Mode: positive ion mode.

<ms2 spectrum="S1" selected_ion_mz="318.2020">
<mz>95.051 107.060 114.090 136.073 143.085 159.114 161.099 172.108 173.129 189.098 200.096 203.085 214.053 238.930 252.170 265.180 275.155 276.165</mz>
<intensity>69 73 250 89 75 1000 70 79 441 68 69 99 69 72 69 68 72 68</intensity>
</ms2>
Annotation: Ion C14H28N3O5+, likely [M+H]+ of C14H27N3O5; structure open. (p = 0.75). RT 151 s.
Assigned peaks: 252.170 C13H22N3O2+ loss of CH6O3; 173.129 C8H17N2O2+ loss of C6H11NO3; 172.108 C7H14N3O2+ loss of C7H14O3; 159.114 C7H15N2O2+ loss of C7H13NO3; 143.085 C11H11+ loss of C3H17N3O5; 114.090 C6H12NO+; 107.060 C6H7N2+
Ranked candidates for C14H27N3O5 [M+H]+: Ser-Val-Leu, CC(C)CC(NC(=O)C(NC(=O)C(N)CO)C(C)C)C(=O)O (0.07); Val-Ser-Ile, CCC(C)C(NC(=O)C(CO)NC(=O)C(N)C(C)C)C(=O)O (0.07); Ser-Val-Ile, CCC(C)C(NC(=O)C(NC(=O)C(N)CO)C(C)C)C(=O)O (0.04); none of these (0.82)

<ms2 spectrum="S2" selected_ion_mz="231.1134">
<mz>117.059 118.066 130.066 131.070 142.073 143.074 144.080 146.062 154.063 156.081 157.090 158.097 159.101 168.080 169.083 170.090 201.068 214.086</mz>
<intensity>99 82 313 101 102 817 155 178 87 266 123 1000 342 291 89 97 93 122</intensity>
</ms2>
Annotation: Likely Tetrahydroharman-3-carboxylic acid, CC1NC(C(=O)O)Cc2c1[nH]c1ccccc21 (C13H14N2O2, [M+H]+). Likely class: Harmala alkaloids. (p = 0.82). RT 162 s.
Assigned peaks: 214.086 C13H12NO2+ loss of NH3; 201.068 C11H9N2O2+ loss of C2H6; 168.080 C12H10N+ loss of CH5NO2; 158.097 C11H12N+ loss of C2H3NO2; 156.081 C11H10N+ loss of C2H5NO2; 154.063 C11H8N+ loss of C2H7NO2; 146.062 C9H8NO+ loss of C4H7NO; 130.066 C9H8N+ indolylmethyl (quinolinium); 118.066 C8H8N+ loss of C5H7NO2
Ranked candidates for C13H14N2O2 [M+H]+: Tetrahydroharman-3-carboxylic acid, CC1NC(C(=O)O)Cc2c1[nH]c1ccccc21 (0.82); none of these (0.18)

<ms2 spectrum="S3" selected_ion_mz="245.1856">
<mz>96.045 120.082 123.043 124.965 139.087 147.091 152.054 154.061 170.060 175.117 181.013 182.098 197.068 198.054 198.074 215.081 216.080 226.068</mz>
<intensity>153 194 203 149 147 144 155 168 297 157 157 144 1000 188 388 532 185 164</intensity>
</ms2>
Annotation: Best ion formula, uncertain: C12H25N2O3+. A better scan would help confirm this. Much of the strong signal is not assigned to this ion. RT 167 s.

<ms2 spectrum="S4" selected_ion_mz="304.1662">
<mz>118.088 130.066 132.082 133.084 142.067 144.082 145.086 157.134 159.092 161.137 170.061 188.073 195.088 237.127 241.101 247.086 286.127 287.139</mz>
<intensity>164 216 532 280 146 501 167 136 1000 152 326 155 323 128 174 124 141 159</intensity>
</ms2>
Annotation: Best ion formula, uncertain: C16H22N3O3+. Likely class: Carboxylic acids and derivatives. (p = 0.58). RT 171 s.
Assigned peaks: 287.139 C16H19N2O3+ loss of NH3; 170.061 C11H8NO+ loss of C5H14N2O2; 159.092 C10H11N2+ loss of C6H11NO3; 157.134 C8H17N2O+ loss of C8H5NO2; 144.082 C10H10N+ loss of C6H12N2O3; 142.067 C10H8N+ loss of C6H14N2O3; 132.082 C9H10N+ loss of C7H12N2O3; 130.066 C9H8N+ loss of C7H14N2O3; 118.088 C5H12NO2+ loss of C11H10N2O
Ranked candidates for C16H21N3O3 [M+H]+: tryptophylvaline, CC(C)C(NC(=O)C(N)Cc1c[nH]c2ccccc12)C(=O)O (0.30); none of these (0.70)

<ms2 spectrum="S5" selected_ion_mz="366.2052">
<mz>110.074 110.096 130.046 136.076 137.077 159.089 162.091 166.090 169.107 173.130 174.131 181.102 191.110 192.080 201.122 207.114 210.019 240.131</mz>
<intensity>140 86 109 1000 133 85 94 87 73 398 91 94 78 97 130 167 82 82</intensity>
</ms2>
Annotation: Ion C18H28N3O5+, likely [M+H]+ of C18H27N3O5; structure open. A better scan would help confirm this. (p = 0.70). RT 187 s.
Assigned peaks: 201.122 C9H17N2O3+ loss of C9H11NO2; 192.080 C14H10N+ loss of C4H18N2O5; 181.102 C14H13+ loss of C4H15N3O5; 173.130 C8H17N2O2+ loss of C10H11NO3; 162.091 C10H12NO+; 136.076 C8H10NO+; 110.096 C7H12N+
Ranked candidates for C18H27N3O5 [M+H]+: Tyr-Ala-Leu, CC(C)CC(NC(=O)C(C)NC(=O)C(N)Cc1ccc(O)cc1)C(=O)O (0.14); Tyr-Leu-Ala, CC(C)CC(NC(=O)C(N)Cc1ccc(O)cc1)C(=O)NC(C)C(=O)O (0.06); Ile-Tyr-Ala, CCC(C)C(N)C(=O)NC(Cc1ccc(O)cc1)C(=O)NC(C)C(=O)O (0.05); Tyr-Ile-Ala, CCC(C)C(NC(=O)C(N)Cc1ccc(O)cc1)C(=O)NC(C)C(=O)O (0.04); Ala-Tyr-Ile, CCC(C)C(NC(=O)C(Cc1ccc(O)cc1)NC(=O)C(C)N)C(=O)O (0.04); none of these (0.67)

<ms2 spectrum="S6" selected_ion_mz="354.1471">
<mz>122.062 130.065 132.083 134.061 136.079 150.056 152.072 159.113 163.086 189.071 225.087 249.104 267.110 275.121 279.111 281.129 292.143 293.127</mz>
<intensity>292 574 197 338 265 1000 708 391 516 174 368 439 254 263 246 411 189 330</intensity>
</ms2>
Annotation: Likely metal adduct ion. (p = 0.52). RT 192 s.

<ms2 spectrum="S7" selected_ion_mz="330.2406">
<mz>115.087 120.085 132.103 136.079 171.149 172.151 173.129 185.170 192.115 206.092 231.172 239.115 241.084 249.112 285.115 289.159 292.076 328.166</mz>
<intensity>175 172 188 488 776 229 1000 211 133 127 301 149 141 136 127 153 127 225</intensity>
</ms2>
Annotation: Best ion formula, uncertain: C16H32N3O4+. A better scan would help confirm this. Much of the strong signal is not assigned to this ion. RT 192 s.

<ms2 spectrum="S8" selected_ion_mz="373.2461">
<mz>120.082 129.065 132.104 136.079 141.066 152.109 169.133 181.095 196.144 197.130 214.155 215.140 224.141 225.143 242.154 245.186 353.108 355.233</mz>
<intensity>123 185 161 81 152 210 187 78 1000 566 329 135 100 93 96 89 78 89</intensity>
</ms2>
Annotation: Ion C17H33N4O5+, likely [M+H]+ of C17H32N4O5; structure open. A better scan would help confirm this. (p = 0.81). RT 207 s.
Assigned peaks: 355.233 C17H31N4O4+ loss of H2O; 245.186 C12H25N2O3+ loss of C5H8N2O2; 242.154 C16H20NO+ loss of CH13N3O4; 225.143 C8H21N2O5+ loss of C9H12N2; 215.140 C10H19N2O3+ loss of C7H14N2O2; 214.155 C10H20N3O2+ loss of C7H13NO3; 196.144 C10H18N3O+ loss of C7H15NO4; 169.133 C9H17N2O+; 141.066 C6H9N2O2+; 129.065 C5H9N2O2+; 120.082 C8H10N+

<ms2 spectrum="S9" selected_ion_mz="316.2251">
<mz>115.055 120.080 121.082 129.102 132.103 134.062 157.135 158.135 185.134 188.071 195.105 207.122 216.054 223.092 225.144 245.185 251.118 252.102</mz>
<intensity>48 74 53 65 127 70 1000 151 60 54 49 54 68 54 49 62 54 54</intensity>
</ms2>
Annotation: Ion C15H30N3O4+, likely [M+H]+ of C15H29N3O4; structure open. A better scan would help confirm this. (p = 0.73). RT 209 s.
Assigned peaks: 245.185 C12H25N2O3+ loss of C3H5NO; 185.134 C14H17+ loss of CH13N3O4; 157.135 C8H17N2O+ loss of C7H13NO3; 134.062 C8H8NO+ loss of C7H22N2O3; 132.103 C6H14NO2+ loss of C9H16N2O2; 129.102 C6H13N2O+ loss of C9H17NO3; 120.080 C8H10N+ loss of C7H20N2O4; 115.055 C9H7+
Ranked candidates for C15H29N3O4 [M+H]+: Ala-Ile-Ile, CCC(C)C(NC(=O)C(NC(=O)C(C)N)C(C)CC)C(=O)O (0.10); Leu-Ala-Leu, CC(C)CC(N)C(=O)NC(C)C(=O)NC(CC(C)C)C(=O)O (0.09); Ala-Leu-Leu, CC(C)CC(NC(=O)C(CC(C)C)NC(=O)C(C)N)C(=O)O (0.09); Ala-Leu-Ile, CCC(C)C(NC(=O)C(CC(C)C)NC(=O)C(C)N)C(=O)O (0.07); Ala-Ile-Leu, CCC(C)C(NC(=O)C(C)N)C(=O)NC(CC(C)C)C(=O)O (0.05); none of these (0.60)

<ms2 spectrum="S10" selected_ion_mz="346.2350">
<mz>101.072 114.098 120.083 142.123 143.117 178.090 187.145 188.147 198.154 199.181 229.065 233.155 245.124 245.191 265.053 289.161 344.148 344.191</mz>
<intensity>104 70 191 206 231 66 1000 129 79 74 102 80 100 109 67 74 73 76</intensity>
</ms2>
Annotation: Best ion formula, uncertain: C21H32NO3+. A better scan would help confirm this. Much of the strong signal is not assigned to this ion. RT 209 s.

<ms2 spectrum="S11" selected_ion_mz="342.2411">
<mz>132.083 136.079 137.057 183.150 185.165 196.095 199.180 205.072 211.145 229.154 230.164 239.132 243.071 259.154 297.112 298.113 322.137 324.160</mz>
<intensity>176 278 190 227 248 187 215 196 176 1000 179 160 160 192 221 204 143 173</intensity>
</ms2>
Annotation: Ion C17H32N3O4+, likely [M+H]+ of C17H31N3O4; structure open. A better scan would help confirm this. (p = 0.70). RT 219 s.
Assigned peaks: 230.164 C14H20N3+ loss of C3H12O4; 229.154 C11H21N2O3+ loss of C6H11NO; 211.145 C11H19N2O2+ loss of C6H13NO2; 199.180 C11H23N2O+ loss of C6H9NO3; 196.095 C10H14NO3+ loss of C7H18N2O; 185.165 C10H21N2O+ loss of C7H11NO3; 183.150 C10H19N2O+ loss of C7H13NO3; 137.057 C3H9N2O4+; 132.083 C9H10N+
Ranked candidates for C17H31N3O4 [M+H]+: diprotin A, CCC(C)C(N)C(=O)N1CCCC1C(=O)NC(C(=O)O)C(C)CC (0.12); Leu-Pro-Leu, CC(C)CC(N)C(=O)N1CCCC1C(=O)NC(CC(C)C)C(=O)O (0.05); Leu-Pro-Ile, CCC(C)C(NC(=O)C1CCCN1C(=O)C(N)CC(C)C)C(=O)O (0.04); none of these (0.79)

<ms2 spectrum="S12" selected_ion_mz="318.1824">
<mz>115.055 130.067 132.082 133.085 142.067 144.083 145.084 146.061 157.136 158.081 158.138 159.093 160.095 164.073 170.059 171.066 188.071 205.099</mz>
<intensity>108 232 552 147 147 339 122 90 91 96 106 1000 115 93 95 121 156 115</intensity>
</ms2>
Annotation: Best ion formula, uncertain: C17H24N3O3+. Likely class: Carboxylic acids and derivatives. (p = 0.57). RT 222 s.
Assigned peaks: 205.099 C11H13N2O2+ loss of C6H11NO; 188.071 C11H10NO2+ loss of C6H14N2O; 170.059 C11H8NO+ loss of C6H16N2O2; 159.093 C10H11N2+ loss of C7H13NO3; 158.081 C7H12NO3+ loss of C10H12N2; 146.061 C9H8NO+ loss of C8H16N2O2; 144.083 C10H10N+ loss of C7H14N2O3; 142.067 C10H8N+ loss of C7H16N2O3; 132.082 C9H10N+ loss of C8H14N2O3; 115.055 C9H7+
Ranked candidates for C17H23N3O3 [M+H]+: tryptophylisoleucine, CCC(C)C(NC(=O)C(N)Cc1c[nH]c2ccccc12)C(=O)O (0.32); CC(C)CC(NC(=O)C(N)Cc1c[nH]c2ccccc12)C(=O)O (0.08); none of these (0.60)

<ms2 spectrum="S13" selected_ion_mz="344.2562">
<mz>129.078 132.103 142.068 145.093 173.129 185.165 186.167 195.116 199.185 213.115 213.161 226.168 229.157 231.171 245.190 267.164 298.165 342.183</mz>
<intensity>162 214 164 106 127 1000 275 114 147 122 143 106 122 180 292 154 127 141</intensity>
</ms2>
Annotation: Ion C17H34N3O4+, likely [M+H]+ of C17H33N3O4; structure open. A better scan would help confirm this. (p = 0.90). RT 225 s.
Assigned peaks: 231.171 C11H23N2O3+ loss of C6H11NO; 185.165 C10H21N2O+ loss of C7H13NO3; 173.129 C8H17N2O2+ loss of C9H17NO2; 132.103 C6H14NO2+
Ranked candidates for C17H33N3O4 [M+H]+: Val-Ile-Ile, CCC(C)C(NC(=O)C(NC(=O)C(N)C(C)C)C(C)CC)C(=O)O (0.05); Val-Leu-Ile, CCC(C)C(NC(=O)C(CC(C)C)NC(=O)C(N)C(C)C)C(=O)O (0.03); Val-Ile-Leu, CCC(C)C(NC(=O)C(N)C(C)C)C(=O)NC(CC(C)C)C(=O)O (0.03); none of these (0.89)

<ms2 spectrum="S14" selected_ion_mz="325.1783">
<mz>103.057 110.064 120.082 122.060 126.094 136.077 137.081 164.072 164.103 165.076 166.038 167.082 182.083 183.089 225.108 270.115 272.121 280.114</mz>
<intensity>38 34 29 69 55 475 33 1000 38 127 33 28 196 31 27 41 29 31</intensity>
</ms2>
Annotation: Best ion formula, uncertain: C16H25N2O5+. This spectrum alone may not be enough to confirm it. (p = 0.54). RT 225 s.
Assigned peaks: 182.083 C9H12NO3+ loss of C7H13NO2; 164.072 C9H10NO2+ loss of C7H15NO3; 136.077 C8H10NO+ loss of C8H15NO4; 122.060 C7H8NO+

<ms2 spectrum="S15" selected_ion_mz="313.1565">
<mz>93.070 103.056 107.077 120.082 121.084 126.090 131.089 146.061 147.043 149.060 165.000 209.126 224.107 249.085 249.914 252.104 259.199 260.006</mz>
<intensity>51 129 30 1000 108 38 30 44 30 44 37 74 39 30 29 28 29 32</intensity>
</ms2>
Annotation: [M+H]+ of C18H20N2O3; a weak lead is Phe-Phe, NC(Cc1ccccc1)C(=O)NC(Cc1ccccc1)C(=O)O or something close to it. Likely class: Carboxylic acids and derivatives. (p = 0.56). RT 229 s.
Assigned peaks: 149.060 C9H9O2+ loss of C9H12N2O; 146.061 C9H8NO+ loss of C9H13NO2; 120.082 C8H10N+ loss of C10H11NO3; 103.056 C8H7+; 93.070 C7H9+
Ranked candidates for C18H20N2O3 [M+H]+: Phe-Phe, NC(Cc1ccccc1)C(=O)NC(Cc1ccccc1)C(=O)O (0.56); none of these (0.44)

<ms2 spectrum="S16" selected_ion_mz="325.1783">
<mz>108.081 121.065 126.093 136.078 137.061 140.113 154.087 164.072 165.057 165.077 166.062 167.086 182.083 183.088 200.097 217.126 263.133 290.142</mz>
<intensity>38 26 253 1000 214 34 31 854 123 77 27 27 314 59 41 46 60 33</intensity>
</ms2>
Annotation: Best ion formula, uncertain: C16H25N2O5+. This spectrum alone may not be enough to confirm it. (p = 0.54). RT 229 s.
Assigned peaks: 182.083 C9H12NO3+ loss of C7H13NO2; 164.072 C9H10NO2+ loss of C7H15NO3; 137.061 C8H9O2+ loss of C8H16N2O3; 136.078 C8H10NO+ loss of C8H15NO4; 126.093 C7H12NO+ loss of C9H13NO4

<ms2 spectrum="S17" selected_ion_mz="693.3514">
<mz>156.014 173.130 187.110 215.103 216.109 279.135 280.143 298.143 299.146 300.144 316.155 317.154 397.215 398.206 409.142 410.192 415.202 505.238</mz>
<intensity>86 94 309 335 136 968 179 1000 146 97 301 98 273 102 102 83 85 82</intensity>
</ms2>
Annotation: Ion C32H49N6O11+, likely [M+H]+ of C32H48N6O11; structure open. Likely class: Polypeptides. A better scan would help confirm this. (p = 0.83). RT 233 s.
Assigned peaks: 409.142 C15H25N2O11+; 173.130 C8H17N2O2+
Ranked candidates for C32H48N6O11 [M+H]+: CC(C)C(NC(=O)C(N)CC(=O)O)C(=O)NC(C(=O)NC(C(=O)N1CCCC1C(=O)NC(Cc1ccc(O)cc1)C(=O)O)C(C)C)C(C)O (in silico) (0.16); none of these (0.84)

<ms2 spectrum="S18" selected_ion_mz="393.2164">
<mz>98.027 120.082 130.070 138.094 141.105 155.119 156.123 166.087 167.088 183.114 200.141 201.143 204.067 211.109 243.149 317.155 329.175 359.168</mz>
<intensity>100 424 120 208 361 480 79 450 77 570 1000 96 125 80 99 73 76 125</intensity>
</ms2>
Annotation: Best ion formula, uncertain: C19H29N4O5+. (p = 0.51). RT 240 s.
Assigned peaks: 359.168 C18H23N4O4+ loss of CH6O; 243.149 C15H19N2O+ loss of C4H10N2O4; 211.109 C10H15N2O3+ loss of C9H14N2O2; 204.067 C11H10NO3+ loss of C8H19N3O2; 183.114 C9H15N2O2+; 166.087 C9H12NO2+; 155.119 C8H15N2O+; 120.082 C8H10N+
Ranked candidates for C19H28N4O5 [M+H]+: Gln-Val-Phe, CC(C)C(NC(=O)C(N)CCC(N)=O)C(=O)NC(Cc1ccccc1)C(=O)O (0.08); Asn-Leu-Phe, CC(C)CC(NC(=O)C(N)CC(N)=O)C(=O)NC(Cc1ccccc1)C(=O)O (0.04); none of these (0.88)

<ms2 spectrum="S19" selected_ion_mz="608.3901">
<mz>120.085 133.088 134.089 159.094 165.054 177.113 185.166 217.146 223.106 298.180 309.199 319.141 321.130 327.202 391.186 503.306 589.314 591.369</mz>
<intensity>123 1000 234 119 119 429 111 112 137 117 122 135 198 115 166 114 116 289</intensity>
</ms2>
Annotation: Likely HO-PEG13-OH, OCCOCCOCCOCCOCCOCCOCCOCCOCCOCCOCCOCCOCCO (C26H54O14, [M+NH4]+). (p = 0.85). RT 246 s.
Assigned peaks: 503.306 C22H47O12+ (*OCCOCCOCCOCCOCCOCCOCCOCCOCCOCCOCCO); 327.202 C14H31O8+ (*OCCOCCOCCOCCOCCOCCOCCO); 319.141 C14H23O8+; 298.180 C19H24NO2+; 177.113 C8H17O4+ (*CCOCCOCCOCCO); 165.054 C9H9O3+; 133.088 C6H13O3+ (*CCOCCOCCO)
Ranked candidates for C26H54O14 [M+NH4]+: HO-PEG13-OH, OCCOCCOCCOCCOCCOCCOCCOCCOCCOCCOCCOCCOCCO (0.85); none of these (0.15)

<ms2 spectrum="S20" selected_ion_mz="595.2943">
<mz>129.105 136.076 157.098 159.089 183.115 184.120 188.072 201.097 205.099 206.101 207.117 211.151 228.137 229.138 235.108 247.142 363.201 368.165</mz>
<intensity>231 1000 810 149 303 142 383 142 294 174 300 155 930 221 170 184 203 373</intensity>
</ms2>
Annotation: Ion C30H39N6O7+, likely [M+H]+ of C30H38N6O7; structure open. Likely class: Polypeptides. A better scan would help confirm this. (p = 0.85). RT 261 s.
Assigned peaks: 235.108 C12H15N2O3+; 228.137 C15H18NO+; 207.117 C16H15+; 201.097 C7H13N4O3+; 188.072 C11H10NO2+; 183.115 C14H15+; 157.098 C7H13N2O2+; 136.076 C8H10NO+

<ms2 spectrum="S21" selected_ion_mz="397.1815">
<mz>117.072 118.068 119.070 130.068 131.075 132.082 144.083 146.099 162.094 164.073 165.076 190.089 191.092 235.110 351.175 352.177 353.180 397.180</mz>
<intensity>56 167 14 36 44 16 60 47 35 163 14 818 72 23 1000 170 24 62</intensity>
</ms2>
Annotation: Mass differences fit CH2O2 to 351.175. Formula candidates: C16H33N2O5S2+ 0.21. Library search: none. RT 262 s.

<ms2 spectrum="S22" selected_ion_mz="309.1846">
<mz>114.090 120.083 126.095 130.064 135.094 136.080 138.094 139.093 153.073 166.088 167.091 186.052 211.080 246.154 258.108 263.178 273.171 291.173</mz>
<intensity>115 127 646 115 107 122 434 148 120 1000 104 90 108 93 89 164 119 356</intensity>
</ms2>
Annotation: Best ion formula, uncertain: C16H25N2O4+. A better scan would help confirm this. Much of the strong signal is not assigned to this ion. RT 270 s.

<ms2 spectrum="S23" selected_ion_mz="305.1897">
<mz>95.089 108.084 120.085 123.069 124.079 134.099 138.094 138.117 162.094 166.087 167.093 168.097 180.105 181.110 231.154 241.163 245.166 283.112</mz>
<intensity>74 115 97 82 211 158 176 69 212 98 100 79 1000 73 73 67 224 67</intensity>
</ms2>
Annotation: Best ion formula, uncertain: C17H25N2O3+. A better scan would help confirm this. Much of the strong signal is not assigned to this ion. RT 280 s.

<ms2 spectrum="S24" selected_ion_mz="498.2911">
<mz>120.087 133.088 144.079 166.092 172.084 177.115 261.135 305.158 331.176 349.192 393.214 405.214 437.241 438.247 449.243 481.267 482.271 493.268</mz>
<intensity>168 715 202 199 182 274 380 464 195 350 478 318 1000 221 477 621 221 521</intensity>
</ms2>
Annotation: Mass differences fit NH3 to 481.267. No confident formula. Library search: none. RT 283 s.

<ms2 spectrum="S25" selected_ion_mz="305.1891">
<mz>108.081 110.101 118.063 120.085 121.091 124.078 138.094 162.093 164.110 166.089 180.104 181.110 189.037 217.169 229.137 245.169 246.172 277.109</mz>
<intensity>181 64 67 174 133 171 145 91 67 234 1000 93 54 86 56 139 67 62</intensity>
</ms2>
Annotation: Best ion formula, uncertain: C17H25N2O3+. A better scan would help confirm this. (p = 0.76). RT 284 s.
Assigned peaks: 217.169 C14H21N2+ loss of C3H4O3; 180.104 C10H14NO2+ loss of C7H11NO; 162.093 C10H12NO+ loss of C7H13NO2; 108.081 C7H10N+ loss of C10H15NO3

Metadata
Source: Homo sapiens
Mass spectrometer: maXis
Study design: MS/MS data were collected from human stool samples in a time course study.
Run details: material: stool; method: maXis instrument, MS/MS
Project: Human Stool Study from Human Stool
